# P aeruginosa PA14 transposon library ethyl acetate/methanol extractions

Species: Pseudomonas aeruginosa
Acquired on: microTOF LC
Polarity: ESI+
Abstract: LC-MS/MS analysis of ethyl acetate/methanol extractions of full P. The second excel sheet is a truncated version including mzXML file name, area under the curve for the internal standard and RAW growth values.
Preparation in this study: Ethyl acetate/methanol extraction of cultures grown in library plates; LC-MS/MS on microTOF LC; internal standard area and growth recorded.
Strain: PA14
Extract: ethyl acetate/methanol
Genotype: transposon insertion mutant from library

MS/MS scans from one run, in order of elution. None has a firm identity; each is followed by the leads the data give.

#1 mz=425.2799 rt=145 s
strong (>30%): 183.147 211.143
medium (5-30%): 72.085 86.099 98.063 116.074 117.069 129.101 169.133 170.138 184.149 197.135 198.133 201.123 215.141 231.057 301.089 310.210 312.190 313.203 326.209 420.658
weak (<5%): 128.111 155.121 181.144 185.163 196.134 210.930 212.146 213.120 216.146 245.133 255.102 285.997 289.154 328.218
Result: Ion C21H37N4O5+, likely [M+H]+ of C21H36N4O5; structure open. A better scan would help confirm this. Estimated probability 0.89.
Chance of each structure for C21H36N4O5 [M+H]+: CC(C)CC(N)C(=O)N1CCCC1C(=O)NC(C(=O)N1CCCC1C(=O)O)C(C)C (in silico) (0.12); CCC(C)C(N)C(=O)N1CCCC1C(=O)NC(C(=O)N1CCCC1C(=O)O)C(C)C (in silico) (0.04); something else (0.84)
Peak formulas, by exact mass: m/z 117.069 C9H9+; m/z 129.101 C6H13N2O+; m/z 169.133 C9H17N2O+; m/z 181.144 C9H17N4+; m/z 183.147 C10H19N2O+; m/z 185.163 C10H21N2O+; m/z 197.135 C15H17+; m/z 201.123 C9H17N2O3+; m/z 211.143 C11H19N2O2+; m/z 213.120 C5H17N4O5+; m/z 289.154 C11H21N4O5+; m/z 310.210 C16H28N3O3+; m/z 312.190 C15H26N3O4+; m/z 326.209 C16H28N3O4+ loss of C5H9NO

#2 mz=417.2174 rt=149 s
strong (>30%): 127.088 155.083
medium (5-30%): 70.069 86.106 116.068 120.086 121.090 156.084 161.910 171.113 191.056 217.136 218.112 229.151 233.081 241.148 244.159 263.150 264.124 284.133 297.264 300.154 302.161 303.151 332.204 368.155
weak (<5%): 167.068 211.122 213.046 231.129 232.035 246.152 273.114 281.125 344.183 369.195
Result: Ion C21H29N4O5+, likely [M+H]+ of C21H28N4O5; structure open. A better scan would help confirm this. Estimated probability 0.88.
Chance of each structure for C21H28N4O5 [M+H]+: NCC(=O)N1CCCC1C(=O)NC(Cc1ccccc1)C(=O)N1CCCC1C(=O)O (in silico) (0.12); something else (0.88)
Peak formulas, by exact mass: m/z 127.088 C6H11N2O+; m/z 155.083 C7H11N2O2+; m/z 171.113 C8H15N2O2+; m/z 191.056 C8H7N4O2+; m/z 211.122 C14H15N2+; m/z 217.136 C13H17N2O+; m/z 218.112 C8H16N3O4+; m/z 232.035 C10H6N3O4+; m/z 233.081 C13H13O4+; m/z 241.148 C7H21N4O5+; m/z 263.150 C13H19N4O2+; m/z 264.124 C14H18NO4+; m/z 300.154 C13H22N3O5+; m/z 303.151 C20H19N2O+; m/z 344.183 C20H26NO4+ loss of CH3N3O; m/z 369.195 C20H25N4O3+ loss of CH4O2

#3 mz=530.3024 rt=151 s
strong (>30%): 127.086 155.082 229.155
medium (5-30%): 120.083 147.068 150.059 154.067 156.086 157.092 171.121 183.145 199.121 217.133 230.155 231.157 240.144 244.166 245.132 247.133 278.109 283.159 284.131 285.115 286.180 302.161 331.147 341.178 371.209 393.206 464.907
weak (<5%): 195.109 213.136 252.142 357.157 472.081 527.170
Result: [M+H]+ of C27H39N5O6; a weak lead is CCC(C)C(NC(=O)C1CCCN1C(=O)CNC(=O)C1CCCN1C(=O)C(N)Cc1ccccc1)C(=O)O or something close to it. A better scan would help confirm this. Estimated probability 0.52.
Chance of each structure for C27H39N5O6 [M+H]+: CCC(C)C(NC(=O)C1CCCN1C(=O)CNC(=O)C1CCCN1C(=O)C(N)Cc1ccccc1)C(=O)O (0.33); CC(C)CC(NC(=O)C1CCCN1C(=O)CNC(=O)C1CCCN1C(=O)C(N)Cc1ccccc1)C(=O)O (in silico) (0.07); CCC(C)C(NC(=O)C1CCCN1C(=O)C(Cc1ccccc1)NC(=O)C1CCCN1C(=O)CN)C(=O)O (0.03); something else (0.57)
Peak formulas, by exact mass: m/z 127.086 C6H11N2O+; m/z 147.068 C7H7N4+; m/z 154.067 C11H8N+; m/z 155.082 C7H11N2O2+; m/z 195.109 C5H15N4O4+; m/z 199.121 C13H15N2+; m/z 217.133 C13H17N2O+; m/z 229.155 C11H21N2O3+; m/z 230.155 C15H20NO+; m/z 244.166 C11H22N3O3+; m/z 245.132 C19H17+; m/z 247.133 C15H19O3+; m/z 252.142 C10H22NO6+; m/z 278.109 C8H16N5O6+; m/z 283.159 C9H23N4O6+; m/z 286.180 C18H24NO2+; m/z 357.157 C18H21N4O4+

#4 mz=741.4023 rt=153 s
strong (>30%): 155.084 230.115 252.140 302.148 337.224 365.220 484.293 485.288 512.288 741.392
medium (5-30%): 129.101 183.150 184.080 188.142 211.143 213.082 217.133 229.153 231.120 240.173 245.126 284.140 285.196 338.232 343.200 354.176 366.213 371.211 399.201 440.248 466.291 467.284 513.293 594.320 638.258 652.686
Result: [M+H]+ of C36H52N8O9; a weak lead is CCC(C)C(NC(=O)C1CCCN1C(=O)CNC(=O)C1CCCN1C(=O)C(N)Cc1ccccc1)C(=O)N1CCCC1C(=O)NC(CC(N)=O)C(=O)O or something close to it. Estimated probability 0.62.
Chance of each structure for C36H52N8O9 [M+H]+: CCC(C)C(NC(=O)C1CCCN1C(=O)CNC(=O)C1CCCN1C(=O)C(N)Cc1ccccc1)C(=O)N1CCCC1C(=O)NC(CC(N)=O)C(=O)O (0.62); CC(C)CC(NC(=O)C1CCCN1C(=O)CNC(=O)C1CCCN1C(=O)C(N)Cc1ccccc1)C(=O)N1CCCC1C(=O)NC(CC(N)=O)C(=O)O (in silico) (0.03); something else (0.35)
Peak formulas, by exact mass: m/z 129.101 C6H13N2O+; m/z 155.084 C12H11+; m/z 183.150 C10H19N2O+; m/z 188.142 C13H18N+; m/z 217.133 C13H17N2O+; m/z 284.140 C16H18N3O2+; m/z 741.392 C36H53N8O9+ precursor

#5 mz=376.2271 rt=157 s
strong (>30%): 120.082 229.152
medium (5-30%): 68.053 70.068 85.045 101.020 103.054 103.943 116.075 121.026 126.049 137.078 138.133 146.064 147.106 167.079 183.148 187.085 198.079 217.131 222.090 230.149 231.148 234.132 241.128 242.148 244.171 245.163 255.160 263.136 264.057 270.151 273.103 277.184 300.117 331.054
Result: Best ion formula, uncertain: C20H30N3O4+. A better scan would help confirm this. Estimated probability 0.72.
Chance of each structure for C20H29N3O4 [M+H]+: Phe-Pro-Ile, CCC(C)C(NC(=O)C1CCCN1C(=O)C(N)Cc1ccccc1)C(=O)O (0.24); CC(C)C(NC(=O)C1CCN(C(=O)C(N)Cc2ccccc2)CC1)C(=O)O (0.05); something else (0.71)
Peak formulas, by exact mass: m/z 103.054 C8H7+; m/z 120.082 C8H10N+; m/z 183.148 C10H19N2O+; m/z 187.085 C11H11N2O+; m/z 229.152 C11H21N2O3+; m/z 230.149 C10H20N3O3+; m/z 231.148 C14H19N2O+; m/z 242.148 C11H20N3O3+; m/z 244.171 C16H22NO+; m/z 245.163 C15H21N2O+; m/z 255.160 C14H23O4+; m/z 263.136 C14H19N2O3+; m/z 270.151 C17H20NO2+

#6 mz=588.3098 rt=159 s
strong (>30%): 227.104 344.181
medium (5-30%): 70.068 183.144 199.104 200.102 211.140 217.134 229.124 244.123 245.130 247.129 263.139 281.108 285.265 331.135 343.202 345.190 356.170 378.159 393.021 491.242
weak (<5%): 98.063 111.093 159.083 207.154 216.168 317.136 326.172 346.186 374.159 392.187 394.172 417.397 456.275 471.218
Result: Best ion formula, uncertain: C29H42N5O8+. A better scan would help confirm this. Estimated probability 0.73.
Peak formulas, by exact mass: m/z 111.093 C6H11N2+; m/z 199.104 C4H15N4O5+; m/z 200.102 C8H14N3O3+; m/z 211.140 C6H19N4O4+; m/z 217.134 C13H17N2O+; m/z 227.104 C10H15N2O4+; m/z 229.124 C15H17O2+; m/z 244.123 C5H18N5O6+; m/z 247.129 C10H19N2O5+; m/z 263.139 C14H19N2O3+; m/z 285.265 C15H33N4O+; m/z 331.135 C15H23O8+; m/z 392.187 C24H26NO4+; m/z 491.242 C25H35N2O8+ loss of C4H7N3

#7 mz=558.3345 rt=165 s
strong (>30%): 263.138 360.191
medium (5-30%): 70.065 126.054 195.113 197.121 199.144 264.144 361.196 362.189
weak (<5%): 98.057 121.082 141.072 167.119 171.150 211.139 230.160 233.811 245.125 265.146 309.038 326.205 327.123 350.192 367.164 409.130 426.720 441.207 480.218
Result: Likely CC(C)C(N)C(=O)NC(C(=O)N1CCCC1C(=O)N1CCCC1C(=O)NC(Cc1ccccc1)C(=O)O)C(C)C or a close isomer (C29H43N5O6, [M+H]+). Class: Polypeptides. Estimated probability 0.76.
Chance of each structure for C29H43N5O6 [M+H]+: CC(C)C(N)C(=O)NC(C(=O)N1CCCC1C(=O)N1CCCC1C(=O)NC(Cc1ccccc1)C(=O)O)C(C)C (0.76); something else (0.24)
Peak formulas, by exact mass: m/z 70.065 C4H8N+; m/z 126.054 C6H8NO2+; m/z 167.119 C9H15N2O+; m/z 171.150 C9H19N2O+; m/z 195.113 C10H15N2O2+; m/z 199.144 C10H19N2O2+; m/z 245.125 C9H17N4O4+; m/z 263.138 C14H19N2O3+

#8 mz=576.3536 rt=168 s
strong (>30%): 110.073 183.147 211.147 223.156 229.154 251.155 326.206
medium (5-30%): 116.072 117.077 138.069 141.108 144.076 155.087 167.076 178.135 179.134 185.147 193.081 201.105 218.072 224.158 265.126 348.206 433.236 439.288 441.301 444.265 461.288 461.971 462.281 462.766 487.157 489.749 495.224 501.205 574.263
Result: Best ion formula, uncertain: C28H46N7O6+. Estimated probability 0.56.
Chance of each structure for C28H45N7O6 [M+H]+: CC(C)CC(NC(=O)C1CCCN1C(=O)C(CC(C)C)NC(=O)C(N)Cc1cnc[nH]1)C(=O)N1CCCC1C(=O)O (0.13); CC(C)CC(N)C(=O)NC(Cc1cnc[nH]1)C(=O)N1CCCC1C(=O)NC(CC(C)C)C(=O)N1CCCC1C(=O)O (in silico) (0.06); CCC(C)C(NC(=O)C1CCCN1C(=O)C(NC(=O)C(N)Cc1cnc[nH]1)C(C)CC)C(=O)N1CCCC1C(=O)O (in silico) (0.03); something else (0.78)
Peak formulas, by exact mass: m/z 116.072 C5H10NO2+; m/z 144.076 C5H10N3O2+; m/z 178.135 C10H16N3+; m/z 193.081 C6H13N2O5+; m/z 211.147 C16H19+; m/z 218.072 C14H8N3+; m/z 229.154 C11H21N2O3+; m/z 251.155 C17H19N2+; m/z 265.126 C7H17N6O5+; m/z 348.206 C17H26N5O3+; m/z 433.236 C23H33N2O6+; m/z 439.288 C22H39N4O5+

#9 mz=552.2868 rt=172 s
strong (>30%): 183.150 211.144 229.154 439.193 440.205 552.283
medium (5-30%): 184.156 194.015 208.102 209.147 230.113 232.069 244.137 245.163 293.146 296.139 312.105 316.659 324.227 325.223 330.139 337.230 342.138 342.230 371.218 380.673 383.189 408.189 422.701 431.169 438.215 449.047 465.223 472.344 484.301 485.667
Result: [M+Na]+ of C27H39N5O6; a weak lead is CCC(C)C(NC(=O)C1CCCN1C(=O)CNC(=O)C1CCCN1C(=O)C(N)Cc1ccccc1)C(=O)O or something close to it. Another ion of the same compound would help confirm this. Estimated probability 0.51.
Peak formulas, by exact mass: m/z 183.150 C10H19N2O+; m/z 208.102 C5H14N5O4+; m/z 244.137 C7H19N5NaO3+; m/z 312.105 C13H15N5NaO3+; m/z 552.283 C27H39N5NaO6+ precursor

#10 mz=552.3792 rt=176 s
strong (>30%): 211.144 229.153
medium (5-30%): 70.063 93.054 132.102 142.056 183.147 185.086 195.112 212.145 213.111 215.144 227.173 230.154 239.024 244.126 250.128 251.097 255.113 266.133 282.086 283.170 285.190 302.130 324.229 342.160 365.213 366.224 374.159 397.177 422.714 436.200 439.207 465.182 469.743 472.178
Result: Best ion formula, uncertain: C28H50N5O6+. Estimated probability 0.58.
Chance of each structure for C28H49N5O6 [M+H]+: CCC(C)C(N)C(=O)N1CCCC1C(=O)NC(C(=O)N1CCCC1C(=O)NC(C(=O)O)C(C)CC)C(C)CC (in silico) (0.20); something else (0.80)
Peak formulas, by exact mass: m/z 93.054 C3H9O3+; m/z 132.102 C6H14NO2+; m/z 195.112 C10H15N2O2+; m/z 211.144 C11H19N2O2+; m/z 212.145 C15H18N+; m/z 215.144 C15H19O+; m/z 227.173 C12H23N2O2+; m/z 229.153 C11H21N2O3+; m/z 251.097 C7H15N4O6+; m/z 255.113 C15H15N2O2+; m/z 266.133 C9H20N3O6+; m/z 283.170 C19H23O2+; m/z 285.190 C13H25N4O3+; m/z 302.130 C19H16N3O+; m/z 324.229 C17H30N3O3+; m/z 366.224 C20H32NO5+

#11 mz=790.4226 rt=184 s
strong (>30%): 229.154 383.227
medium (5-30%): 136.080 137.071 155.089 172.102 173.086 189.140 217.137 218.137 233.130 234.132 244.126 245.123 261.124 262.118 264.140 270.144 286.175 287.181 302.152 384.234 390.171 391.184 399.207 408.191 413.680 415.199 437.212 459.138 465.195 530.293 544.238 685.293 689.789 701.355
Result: Best ion formula, uncertain: C41H56N7O9+. A better scan would help confirm this. Estimated probability 0.65.
Chance of each structure for C41H55N7O9 [M+H]+: CCC(C)C(NC(=O)C1CCCN1C(=O)CNC(=O)C1CCCN1C(=O)C(Cc1ccccc1)NC(=O)C1CCCN1C(=O)C(N)Cc1ccc(O)cc1)C(=O)O (0.31); something else (0.69)
Peak formulas, by exact mass: m/z 137.071 C7H9N2O+; m/z 189.140 C12H17N2+; m/z 229.154 C11H21N2O3+; m/z 262.118 C13H16N3O3+; m/z 701.355 C39H49N4O8+ loss of C2H7N3O

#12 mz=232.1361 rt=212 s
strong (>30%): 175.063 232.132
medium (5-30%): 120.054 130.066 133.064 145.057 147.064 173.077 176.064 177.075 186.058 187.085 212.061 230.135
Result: Ion C14H18NO2+, likely [M+H]+ of C14H17NO2; structure open. A better scan would help confirm this. Estimated probability 0.79.
Chance of each structure for C14H17NO2 [M+H]+: 3-hydroxy-2-pentyl-1H-quinolin-4-one, CCCCCc1nc2ccccc2c(O)c1O (in silico) (0.13); something else (0.87)
Peak formulas, by exact mass: m/z 130.066 C9H8N+; m/z 133.064 C9H9O+ loss of C5H9NO; m/z 232.132 C14H18NO2+ precursor

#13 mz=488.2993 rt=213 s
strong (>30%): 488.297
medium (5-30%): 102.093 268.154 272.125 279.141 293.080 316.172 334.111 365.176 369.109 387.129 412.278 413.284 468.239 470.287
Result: Best ion formula, uncertain: C26H43NNaO6+. A better scan would help confirm this.

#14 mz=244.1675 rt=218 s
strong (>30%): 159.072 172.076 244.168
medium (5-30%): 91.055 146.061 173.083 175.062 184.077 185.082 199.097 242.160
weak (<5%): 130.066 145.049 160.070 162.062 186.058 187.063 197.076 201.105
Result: Ion C16H22NO+, likely [M+H]+ of C16H21NO; structure open.

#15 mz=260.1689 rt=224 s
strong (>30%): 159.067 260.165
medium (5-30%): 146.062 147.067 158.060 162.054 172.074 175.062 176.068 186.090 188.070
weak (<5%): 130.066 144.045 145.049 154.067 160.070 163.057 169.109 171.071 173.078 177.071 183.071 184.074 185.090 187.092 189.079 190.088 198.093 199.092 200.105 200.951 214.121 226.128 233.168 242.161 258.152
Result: Probably not a sample metabolite as such: calcium adduct ion, CaC15H26N+. Estimated probability 0.82.

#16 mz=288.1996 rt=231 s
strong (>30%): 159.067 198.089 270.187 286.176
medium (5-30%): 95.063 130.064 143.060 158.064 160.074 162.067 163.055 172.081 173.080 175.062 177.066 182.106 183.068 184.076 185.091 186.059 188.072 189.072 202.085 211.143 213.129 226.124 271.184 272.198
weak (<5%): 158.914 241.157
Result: Best ion formula, uncertain: C18H26NO2+. Estimated probability 0.80.
Peak formulas, by exact mass: m/z 130.064 C9H8N+; m/z 160.074 C10H10NO+; m/z 188.072 C11H10NO2+; m/z 202.085 C12H12NO2+ loss of C6H14; m/z 213.129 C15H17O+ loss of C3H9NO; m/z 226.124 C15H16NO+ loss of C3H10O; m/z 241.157 C17H21O+ loss of CH5NO; m/z 270.187 C18H24NO+ loss of H2O
